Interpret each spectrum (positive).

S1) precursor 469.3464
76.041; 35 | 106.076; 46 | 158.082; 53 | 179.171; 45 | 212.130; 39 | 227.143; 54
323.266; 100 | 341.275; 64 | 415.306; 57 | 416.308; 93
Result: By mass alone: 158.082 C7H12NO3+. RT = 1.5 min

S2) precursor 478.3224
97.065; 8 <C6H9O+> | 173.056; 6 | 181.121; 12 <C11H17O2+> | 184.949; 8 | 209.116; 100 <C12H17O3+> | 210.118; 6
251.166; 29 <C18H21N+•> | 358.145; 9 | 461.123; 4 | 461.161; 5
Result: Composition C27H44NO6+; not identified further. Likely class: Benzene and substituted derivatives. A better scan would help confirm this. Confidence 0.92. RT = 2.9 min

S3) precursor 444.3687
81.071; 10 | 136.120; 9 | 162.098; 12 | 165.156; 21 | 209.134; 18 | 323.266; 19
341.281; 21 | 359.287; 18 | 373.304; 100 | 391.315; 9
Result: Unassigned. RT = 2.9 min

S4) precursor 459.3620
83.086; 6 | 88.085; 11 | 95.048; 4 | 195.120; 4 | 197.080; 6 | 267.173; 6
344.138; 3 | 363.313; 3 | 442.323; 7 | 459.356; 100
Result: By mass alone: 83.086 C6H11+. RT = 3.0 min

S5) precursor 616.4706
89.060; 22 <C4H9O2+> | 117.092; 16 <C6H13O2+> | 133.087; 11 | 157.122; 11 <C9H17O2+> | 399.238; 14 | 459.279; 31 <C20H43O11+>
467.267; 23 | 537.340; 11 | 599.435; 38 <C30H63O11+> | 616.462; 100 <C30H66NO11+ precursor>
Result: Best ion formula, uncertain: C30H66NO11+. A better scan would help confirm this. Confidence 0.70. RT = 3.0 min.
Chance of each structure for C30H62O11 [M+NH4]+: CCCCCCCCCCOCCOCCOCCOCCOCCOCCOCCOCCOCCOCCO, p=0.18 | not listed, p=0.82

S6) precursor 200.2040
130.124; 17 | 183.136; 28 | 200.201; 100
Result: Best ion formula, uncertain: C12H26NO+. A better scan would help confirm this. RT = 3.1 min

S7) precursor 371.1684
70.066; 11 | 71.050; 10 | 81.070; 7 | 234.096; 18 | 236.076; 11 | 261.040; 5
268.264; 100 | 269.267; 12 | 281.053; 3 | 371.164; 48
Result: By mass alone: 81.070 C6H9+, 71.050 C4H7O+, 70.066 C4H8N+. RT = 3.1 min

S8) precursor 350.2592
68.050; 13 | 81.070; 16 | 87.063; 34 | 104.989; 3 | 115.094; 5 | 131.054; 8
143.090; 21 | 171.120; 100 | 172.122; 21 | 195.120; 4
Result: By mass alone: 81.070 C6H9+, 68.050 C4H6N+. RT = 3.2 min

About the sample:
MS platform: 6560 Q-TOF LC/MS
Study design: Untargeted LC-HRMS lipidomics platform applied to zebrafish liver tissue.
Run type: pooled QC
Project: Lipidomics of zebrafish liver tissues
